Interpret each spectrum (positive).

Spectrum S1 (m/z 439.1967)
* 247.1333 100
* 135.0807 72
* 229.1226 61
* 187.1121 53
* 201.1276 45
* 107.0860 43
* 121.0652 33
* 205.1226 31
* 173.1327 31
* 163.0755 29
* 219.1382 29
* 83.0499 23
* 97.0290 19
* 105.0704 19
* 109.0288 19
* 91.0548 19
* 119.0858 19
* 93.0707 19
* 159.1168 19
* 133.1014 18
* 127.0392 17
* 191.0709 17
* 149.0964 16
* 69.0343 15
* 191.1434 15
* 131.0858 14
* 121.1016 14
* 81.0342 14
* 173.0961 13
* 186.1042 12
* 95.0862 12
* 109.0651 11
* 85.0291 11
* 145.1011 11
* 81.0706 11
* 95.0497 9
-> Best ion formula, uncertain: C22H31O9+. Estimated probability 0.76. CE 27.5.
Fragment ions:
247.1333: C15H19O3+ (loss of C7H12O6)
229.1226: C15H17O2+
219.1382: C14H19O2+
205.1226: C13H17O2+
201.1276: C14H17O+
191.1434: C13H19O+
191.0709: C11H11O3+
187.1121: C13H15O+
186.1042: C13H14O+•
173.1327: C13H17+
173.0961: C12H13O+
163.0755: C10H11O2+
159.1168: C12H15+
149.0964: C10H13O+
145.1011: C11H13+
135.0807: C9H11O+
133.1014: C10H13+
131.0858: C10H11+
127.0392: C6H7O3+
121.1016: C9H13+
121.0652: C8H9O+
119.0858: C9H11+
109.0651: C7H9O+
109.0288: C6H5O2+
107.0860: C8H11+
105.0704: C8H9+
97.0290: C5H5O2+
95.0862: C7H11+
95.0497: C6H7O+
93.0707: C7H9+
91.0548: C7H7+
85.0291: C4H5O2+
83.0499: C5H7O+
81.0706: C6H9+
81.0342: C5H5O+
69.0343: C4H5O+

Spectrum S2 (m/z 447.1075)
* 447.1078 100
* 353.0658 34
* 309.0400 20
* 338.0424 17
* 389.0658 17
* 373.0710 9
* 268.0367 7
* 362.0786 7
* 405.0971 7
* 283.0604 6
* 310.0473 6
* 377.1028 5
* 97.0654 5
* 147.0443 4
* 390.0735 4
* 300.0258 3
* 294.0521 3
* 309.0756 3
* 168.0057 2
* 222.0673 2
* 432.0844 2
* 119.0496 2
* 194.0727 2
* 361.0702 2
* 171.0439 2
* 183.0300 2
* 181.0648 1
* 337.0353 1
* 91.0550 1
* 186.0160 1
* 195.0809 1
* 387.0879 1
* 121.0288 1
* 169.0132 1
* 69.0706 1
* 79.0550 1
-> Best ion formula, uncertain: C25H19O8+. Estimated probability 0.83. CE 27.5.
Fragment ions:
447.1078: C25H19O8+ (precursor)
405.0971: C23H17O7+ (loss of C2H2O)
390.0735: C22H14O7+•
389.0658: C22H13O7+ (loss of C3H6O)
377.1028: C22H17O6+ (loss of C3H2O2)
373.0710: C22H13O6+ (loss of C3H6O2)
362.0786: C21H14O6+•
361.0702: C21H13O6+ (loss of C4H6O2)
353.0658: C19H13O7+ (loss of C6H6O)
338.0424: C18H10O7+•
310.0473: C17H10O6+•
309.0756: C18H13O5+ (loss of C7H6O3)
309.0400: C17H9O6+ (loss of C8H10O2)
283.0604: C16H11O5+ (loss of C9H8O3)
268.0367: C15H8O5+•
183.0300: C8H7O5+
181.0648: C13H9O+
171.0439: C11H7O2+
147.0443: C9H7O2+
119.0496: C8H7O+
97.0654: C6H9O+

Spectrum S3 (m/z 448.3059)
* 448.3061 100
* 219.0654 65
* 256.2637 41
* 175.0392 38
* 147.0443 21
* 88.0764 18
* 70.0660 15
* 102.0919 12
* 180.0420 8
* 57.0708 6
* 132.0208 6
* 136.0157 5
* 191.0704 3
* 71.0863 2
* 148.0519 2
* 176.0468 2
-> Best ion formula, uncertain: C26H42NO5+. Estimated probability 0.51. CE 27.5.
Fragment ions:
448.3061: C26H42NO5+ (precursor)
256.2637: C16H34NO+ (loss of C10H8O4)
219.0654: C12H11O4+
191.0704: C11H11O3+
180.0420: C9H8O4+•
175.0392: C10H7O3+
147.0443: C9H7O2+
102.0919: C5H12NO+
88.0764: C4H10NO+
70.0660: C4H8N+
57.0708: C4H9+

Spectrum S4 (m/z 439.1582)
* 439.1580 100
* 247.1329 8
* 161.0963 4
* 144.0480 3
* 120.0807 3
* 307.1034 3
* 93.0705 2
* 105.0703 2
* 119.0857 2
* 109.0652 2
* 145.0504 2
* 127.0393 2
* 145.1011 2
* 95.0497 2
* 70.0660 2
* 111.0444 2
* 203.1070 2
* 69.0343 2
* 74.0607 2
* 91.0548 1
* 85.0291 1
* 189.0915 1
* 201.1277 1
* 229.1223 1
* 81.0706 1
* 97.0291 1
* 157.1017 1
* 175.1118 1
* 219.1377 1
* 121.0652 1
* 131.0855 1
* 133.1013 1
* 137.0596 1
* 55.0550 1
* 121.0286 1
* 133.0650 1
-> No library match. No confident formula. By mass alone: 157.1017 C12H13+, 145.1011 C11H13+, 133.1013 C10H13+, 131.0855 C10H11+, 127.0393 C6H7O3+, 121.0652 C8H9O+, 120.0807 C8H10N+, 119.0857 C9H11+, 111.0444 C6H7O2+, 109.0652 C7H9O+, 105.0703 C8H9+, 97.0291 C5H5O2+, 95.0497 C6H7O+, 93.0705 C7H9+, 91.0548 C7H7+, 85.0291 C4H5O2+, 81.0706 C6H9+, 74.0607 C3H8NO+. Commonly read as 120.0807 (phenylalanine immonium), 91.0548 (benzyl or tropylium), though other structures fit. CE 27.5.

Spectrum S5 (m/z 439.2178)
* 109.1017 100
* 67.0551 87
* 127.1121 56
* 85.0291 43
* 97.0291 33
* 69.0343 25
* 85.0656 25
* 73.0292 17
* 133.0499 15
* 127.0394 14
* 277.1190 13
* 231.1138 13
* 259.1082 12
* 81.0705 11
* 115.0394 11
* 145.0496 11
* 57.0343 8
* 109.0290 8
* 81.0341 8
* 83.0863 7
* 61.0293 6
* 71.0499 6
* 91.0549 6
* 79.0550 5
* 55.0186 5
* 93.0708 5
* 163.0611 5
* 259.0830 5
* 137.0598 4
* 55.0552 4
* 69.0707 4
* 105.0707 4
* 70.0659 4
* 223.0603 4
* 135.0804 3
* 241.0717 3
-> Likely formula C19H34O11 ([M+H]+, ion C19H35O11+). Class: Fatty Acyls. Estimated probability 0.84. CE 27.5.
Fragment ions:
163.0611: C6H11O5+
145.0496: C6H9O4+
137.0598: C8H9O2+
133.0499: C5H9O4+
127.1121: C8H15O+
127.0394: C6H7O3+
115.0394: C5H7O3+
109.1017: C8H13+
109.0290: C6H5O2+
97.0291: C5H5O2+
93.0708: C7H9+
91.0549: C7H7+
85.0656: C5H9O+
85.0291: C4H5O2+
83.0863: C6H11+
81.0705: C6H9+
81.0341: C5H5O+
79.0550: C6H7+
73.0292: C3H5O2+
71.0499: C4H7O+
69.0343: C4H5O+
67.0551: C5H7+
61.0293: C2H5O2+
57.0343: C3H5O+
55.0186: C3H3O+

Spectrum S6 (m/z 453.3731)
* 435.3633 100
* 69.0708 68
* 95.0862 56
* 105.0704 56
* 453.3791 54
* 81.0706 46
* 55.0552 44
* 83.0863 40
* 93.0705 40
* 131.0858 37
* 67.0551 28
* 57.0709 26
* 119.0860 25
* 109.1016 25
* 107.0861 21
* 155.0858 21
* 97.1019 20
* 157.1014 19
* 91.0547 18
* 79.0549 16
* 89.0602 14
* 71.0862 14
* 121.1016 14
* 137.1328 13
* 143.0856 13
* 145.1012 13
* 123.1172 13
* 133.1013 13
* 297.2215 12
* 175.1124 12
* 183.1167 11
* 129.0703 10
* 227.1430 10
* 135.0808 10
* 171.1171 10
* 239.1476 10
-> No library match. No confident formula. Precursor loses H2O to 435.3633. By mass alone: 171.1171 C13H15+, 157.1014 C12H13+, 155.0858 C12H11+, 145.1012 C11H13+, 143.0856 C11H11+, 137.1328 C10H17+, 135.0808 C9H11O+, 133.1013 C10H13+, 131.0858 C10H11+, 129.0703 C10H9+, 123.1172 C9H15+, 121.1016 C9H13+, 119.0860 C9H11+, 109.1016 C8H13+, 107.0861 C8H11+, 105.0704 C8H9+, 97.1019 C7H13+, 95.0862 C7H11+, 93.0705 C7H9+, 91.0547 C7H7+, 89.0602 C4H9O2+, 83.0863 C6H11+, 81.0706 C6H9+, 79.0549 C6H7+, 71.0862 C5H11+. Commonly read as 91.0547 (benzyl or tropylium), though other structures fit. CE 27.5.

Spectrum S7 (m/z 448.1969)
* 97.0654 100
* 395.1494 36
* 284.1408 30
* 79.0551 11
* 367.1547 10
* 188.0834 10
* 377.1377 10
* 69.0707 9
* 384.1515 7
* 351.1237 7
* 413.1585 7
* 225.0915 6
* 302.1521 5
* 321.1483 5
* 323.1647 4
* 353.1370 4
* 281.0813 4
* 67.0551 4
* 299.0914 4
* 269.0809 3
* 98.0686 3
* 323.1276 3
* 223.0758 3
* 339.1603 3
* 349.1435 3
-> Best ion formula, uncertain: C23H30NO8+. Estimated probability 0.83. CE 27.5.
Fragment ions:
395.1494: C23H23O6+ (loss of 2 H2O + NH3)
377.1377: C23H21O5+ (loss of H9NO3)
367.1547: C22H23O5+ (loss of CH7NO3)
351.1237: C21H19O5+ (loss of C2H11NO3)
323.1647: C21H23O3+ (loss of C2H7NO5)
321.1483: C21H21O3+ (loss of C2H9NO5)
284.1408: C18H20O3+•
225.0915: C15H13O2+
97.0654: C6H9O+
79.0551: C6H7+
69.0707: C5H9+

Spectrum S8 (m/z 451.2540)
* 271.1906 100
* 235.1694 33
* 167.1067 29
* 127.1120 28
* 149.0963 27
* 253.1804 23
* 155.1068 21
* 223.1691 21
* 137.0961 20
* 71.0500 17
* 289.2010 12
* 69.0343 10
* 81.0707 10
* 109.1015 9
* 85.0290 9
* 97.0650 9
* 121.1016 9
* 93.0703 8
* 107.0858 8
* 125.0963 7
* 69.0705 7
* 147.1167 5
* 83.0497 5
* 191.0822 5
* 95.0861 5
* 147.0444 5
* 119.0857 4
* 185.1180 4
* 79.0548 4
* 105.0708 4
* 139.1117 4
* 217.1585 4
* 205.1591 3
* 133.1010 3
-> Likely formula C21H38O10 ([M+H]+, ion C21H39O10+). Estimated probability 0.85. CE 27.5.
Fragment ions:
289.2010: C15H29O5+ (loss of C6H10O5)
271.1906: C15H27O4+ (loss of C6H12O6)
253.1804: C15H25O3+ (loss of C6H14O7)
235.1694: C15H23O2+
223.1691: C14H23O2+
185.1180: C10H17O3+
167.1067: C10H15O2+
155.1068: C9H15O2+
149.0963: C10H13O+
147.1167: C11H15+
147.0444: C9H7O2+
137.0961: C9H13O+
127.1120: C8H15O+
125.0963: C8H13O+
121.1016: C9H13+
119.0857: C9H11+
109.1015: C8H13+
107.0858: C8H11+
97.0650: C6H9O+
95.0861: C7H11+
93.0703: C7H9+
85.0290: C4H5O2+
83.0497: C5H7O+
81.0707: C6H9+
71.0500: C4H7O+
69.0705: C5H9+
69.0343: C4H5O+

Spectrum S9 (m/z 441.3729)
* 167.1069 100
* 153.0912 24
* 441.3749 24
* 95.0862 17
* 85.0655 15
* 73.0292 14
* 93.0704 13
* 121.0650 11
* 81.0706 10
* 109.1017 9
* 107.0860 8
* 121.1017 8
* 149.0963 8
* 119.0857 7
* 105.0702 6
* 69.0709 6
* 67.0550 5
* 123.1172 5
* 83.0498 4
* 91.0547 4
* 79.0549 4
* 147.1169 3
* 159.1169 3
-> Likely formula C30H48O2 ([M+H]+, ion C30H49O2+). Class: Prenol lipids. Estimated probability 0.80. CE 27.5.
Fragment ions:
441.3749: C30H49O2+ (precursor)
167.1069: C10H15O2+
153.0912: C9H13O2+
149.0963: C10H13O+
123.1172: C9H15+
121.1017: C9H13+
121.0650: C8H9O+
119.0857: C9H11+
109.1017: C8H13+
107.0860: C8H11+
105.0702: C8H9+
95.0862: C7H11+
93.0704: C7H9+
85.0655: C5H9O+
83.0498: C5H7O+
81.0706: C6H9+
73.0292: C3H5O2+
69.0709: C5H9+
67.0550: C5H7+

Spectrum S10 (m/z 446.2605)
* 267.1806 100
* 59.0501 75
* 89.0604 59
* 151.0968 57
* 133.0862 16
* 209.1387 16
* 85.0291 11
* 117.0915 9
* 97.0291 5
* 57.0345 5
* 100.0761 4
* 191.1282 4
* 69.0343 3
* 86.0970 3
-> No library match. No confident formula. By mass alone: 151.0968 C6H15O4+, 133.0862 C6H13O3+, 117.0915 C6H13O2+, 89.0604 C4H9O2+, 85.0291 C4H5O2+. Commonly read as 133.0862 (polyethylene glycol unit), 89.0604 (polyethylene glycol unit), though other structures fit. CE 27.5.

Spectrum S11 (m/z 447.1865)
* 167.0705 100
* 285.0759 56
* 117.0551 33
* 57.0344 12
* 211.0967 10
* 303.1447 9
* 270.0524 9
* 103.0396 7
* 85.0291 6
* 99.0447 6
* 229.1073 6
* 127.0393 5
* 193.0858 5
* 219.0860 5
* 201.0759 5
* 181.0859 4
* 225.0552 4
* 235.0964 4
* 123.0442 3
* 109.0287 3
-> Best ion formula, uncertain: C20H31O11+. Estimated probability 0.83. CE 27.5.
Fragment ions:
303.1447: C14H23O7+ (loss of C6H8O4)
229.1073: C11H17O5+
219.0860: C9H15O6+
211.0967: C11H15O4+
201.0759: C9H13O5+
193.0858: C11H13O3+
167.0705: C9H11O3+
127.0393: C6H7O3+
117.0551: C5H9O3+
103.0396: C4H7O3+
99.0447: C5H7O2+
85.0291: C4H5O2+
57.0344: C3H5O+

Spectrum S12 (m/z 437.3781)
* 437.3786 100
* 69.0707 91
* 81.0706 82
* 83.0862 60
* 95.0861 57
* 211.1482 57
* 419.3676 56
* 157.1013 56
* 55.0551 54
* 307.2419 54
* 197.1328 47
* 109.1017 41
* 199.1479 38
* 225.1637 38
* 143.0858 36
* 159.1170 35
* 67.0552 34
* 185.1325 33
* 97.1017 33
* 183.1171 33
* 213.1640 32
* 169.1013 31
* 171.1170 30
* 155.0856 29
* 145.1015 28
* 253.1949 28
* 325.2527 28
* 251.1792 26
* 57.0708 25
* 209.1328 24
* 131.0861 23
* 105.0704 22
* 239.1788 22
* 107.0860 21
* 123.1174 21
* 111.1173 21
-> Best ion formula, uncertain: C31H49O+. Class: Steroids and steroid derivatives. Estimated probability 0.89. CE 27.5.
Fragment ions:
437.3786: C31H49O+ (precursor)
419.3676: C31H47+ (loss of H2O)
325.2527: C23H33O+ (loss of C8H16)
307.2419: C23H31+ (loss of C8H18O)
253.1949: C19H25+ (loss of C12H24O)
251.1792: C19H23+ (loss of C12H26O)
225.1637: C17H21+
213.1640: C16H21+
211.1482: C16H19+
209.1328: C16H17+
199.1479: C15H19+
197.1328: C15H17+
185.1325: C14H17+
183.1171: C14H15+
171.1170: C13H15+
169.1013: C13H13+
159.1170: C12H15+
157.1013: C12H13+
155.0856: C12H11+
145.1015: C11H13+
143.0858: C11H11+
131.0861: C10H11+
123.1174: C9H15+
111.1173: C8H15+
109.1017: C8H13+
107.0860: C8H11+
105.0704: C8H9+
97.1017: C7H13+
95.0861: C7H11+
83.0862: C6H11+
81.0706: C6H9+
69.0707: C5H9+
67.0552: C5H7+
57.0708: C4H9+
55.0551: C4H7+

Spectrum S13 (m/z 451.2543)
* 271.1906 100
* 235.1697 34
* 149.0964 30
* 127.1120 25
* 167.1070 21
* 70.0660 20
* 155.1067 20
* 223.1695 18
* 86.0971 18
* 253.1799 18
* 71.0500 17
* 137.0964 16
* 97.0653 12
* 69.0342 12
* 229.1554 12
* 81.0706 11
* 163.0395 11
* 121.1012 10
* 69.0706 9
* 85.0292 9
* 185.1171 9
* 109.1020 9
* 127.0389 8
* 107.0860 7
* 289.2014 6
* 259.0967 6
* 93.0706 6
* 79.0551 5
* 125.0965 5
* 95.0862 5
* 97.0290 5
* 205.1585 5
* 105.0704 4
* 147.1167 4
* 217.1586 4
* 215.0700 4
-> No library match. No confident formula. Precursor loses C6H12O6 to 271.1906. By mass alone: 155.1067 C9H15O2+, 149.0964 C10H13O+, 137.0964 C9H13O+, 127.1120 C8H15O+, 127.0389 C6H7O3+, 125.0965 C8H13O+, 121.1012 C9H13+, 109.1020 C8H13+, 107.0860 C8H11+, 97.0653 C6H9O+, 93.0706 C7H9+, 86.0971 C5H12N+, 85.0292 C4H5O2+, 81.0706 C6H9+, 69.0706 C5H9+, 69.0342 C4H5O+. Commonly read as 86.0971 (leucine or isoleucine immonium), though other structures fit. CE 27.5.

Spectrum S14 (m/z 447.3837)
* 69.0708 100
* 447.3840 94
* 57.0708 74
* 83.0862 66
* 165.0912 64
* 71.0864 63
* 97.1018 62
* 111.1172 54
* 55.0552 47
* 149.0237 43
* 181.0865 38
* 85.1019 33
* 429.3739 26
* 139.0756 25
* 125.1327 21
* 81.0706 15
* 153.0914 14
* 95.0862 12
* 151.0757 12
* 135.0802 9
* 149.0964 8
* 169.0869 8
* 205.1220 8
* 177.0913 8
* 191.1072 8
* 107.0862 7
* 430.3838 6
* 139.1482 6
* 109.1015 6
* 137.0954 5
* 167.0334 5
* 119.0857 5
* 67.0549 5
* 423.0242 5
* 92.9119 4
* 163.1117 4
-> Best ion formula, uncertain: C29H51O3+. The call may need more than this one scan. Estimated probability 0.58. CE 27.5.
Candidates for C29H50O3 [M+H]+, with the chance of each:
Tocopherylquinone, CC1=C(C)C(=O)C(CCC(C)(O)CCCC(C)CCCC(C)CCCC(C)C)=C(C)C1=O, p=0.21
Cc1c(O)c(C)c2c(c1CO)OC(C)(CCCC(C)CCCC(C)CCCC(C)C)CC2, p=0.10
Cc1c(C)c2c(c(C)c1O)CCC(C)(CCCC(C)CCCC(C)CCCC(C)(C)O)O2, p=0.04
CC1=C(C)C(C)(O)C(=O)C2=C1OC(C)(CCCC(C)CCCC(C)CCCC(C)C)CC2, p=0.03
CCCCCCCCCCCCCCCCC(C)(O)CCC1=C(C)C(=O)C(C)=C(C)C1=O, p=0.03
none of these, p=0.59
Fragment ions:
447.3840: C29H51O3+ (precursor)
429.3739: C29H49O2+ (loss of H2O)
205.1220: C13H17O2+
191.1072: C12H15O2+
181.0865: C10H13O3+
177.0913: C11H13O2+
169.0869: C9H13O3+
165.0912: C10H13O2+
163.1117: C11H15O+
153.0914: C9H13O2+
151.0757: C9H11O2+
149.0964: C10H13O+
139.1482: C10H19+
139.0756: C8H11O2+
137.0954: C9H13O+
135.0802: C9H11O+
125.1327: C9H17+
119.0857: C9H11+
111.1172: C8H15+
109.1015: C8H13+
107.0862: C8H11+
97.1018: C7H13+
95.0862: C7H11+
85.1019: C6H13+
83.0862: C6H11+
81.0706: C6H9+
71.0864: C5H11+
69.0708: C5H9+
67.0549: C5H7+
57.0708: C4H9+
55.0552: C4H7+

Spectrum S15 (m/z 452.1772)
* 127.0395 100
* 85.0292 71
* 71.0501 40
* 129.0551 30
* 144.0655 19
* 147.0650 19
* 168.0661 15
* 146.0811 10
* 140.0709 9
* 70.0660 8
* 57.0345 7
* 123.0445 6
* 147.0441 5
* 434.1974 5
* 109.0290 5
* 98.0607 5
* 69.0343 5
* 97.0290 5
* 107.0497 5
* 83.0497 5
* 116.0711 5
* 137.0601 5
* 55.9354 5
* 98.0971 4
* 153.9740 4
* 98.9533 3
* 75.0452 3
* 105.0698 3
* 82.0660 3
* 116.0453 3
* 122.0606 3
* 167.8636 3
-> Best ion formula, uncertain: C18H30NO12+. Estimated probability 0.89. CE 27.5.
Fragment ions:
168.0661: C8H10NO3+
147.0650: C6H11O4+
147.0441: C9H7O2+
146.0811: C6H12NO3+
144.0655: C6H10NO3+
140.0709: C7H10NO2+
137.0601: C8H9O2+
129.0551: C6H9O3+
127.0395: C6H7O3+
123.0445: C7H7O2+
116.0711: C5H10NO2+
109.0290: C6H5O2+
107.0497: C7H7O+
98.0607: C5H8NO+
97.0290: C5H5O2+
85.0292: C4H5O2+
83.0497: C5H7O+
71.0501: C4H7O+
70.0660: C4H8N+
69.0343: C4H5O+
57.0345: C3H5O+

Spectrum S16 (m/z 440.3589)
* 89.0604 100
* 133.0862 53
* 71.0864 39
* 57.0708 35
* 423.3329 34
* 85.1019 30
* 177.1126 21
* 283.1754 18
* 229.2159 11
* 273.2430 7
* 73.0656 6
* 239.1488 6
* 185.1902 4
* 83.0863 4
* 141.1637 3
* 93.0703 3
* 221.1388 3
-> [M+NH4]+ of C22H46O7; a weak lead is CCCCCCCCCCOCCOCCOCCOCCOCCOCCO or something close to it. Class: Organooxygen compounds. Estimated probability 0.64. CE 27.5.
Candidates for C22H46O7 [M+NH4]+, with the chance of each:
CCCCCCCCCCOCCOCCOCCOCCOCCOCCO, p=0.64
CC(C)CCCCCCCOCCOCCOCCOCCOCCOCCO, p=0.06
none of these, p=0.30
Fragment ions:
423.3329: C22H47O7+ (loss of NH3)
283.1754: C12H27O7+ (loss of C10H23N)
239.1488: C10H23O6+
229.2159: C14H29O2+
185.1902: C12H25O+
177.1126: C8H17O4+
133.0862: C6H13O3+
89.0604: C4H9O2+
85.1019: C6H13+
83.0863: C6H11+
73.0656: C4H9O+
71.0864: C5H11+
57.0708: C4H9+
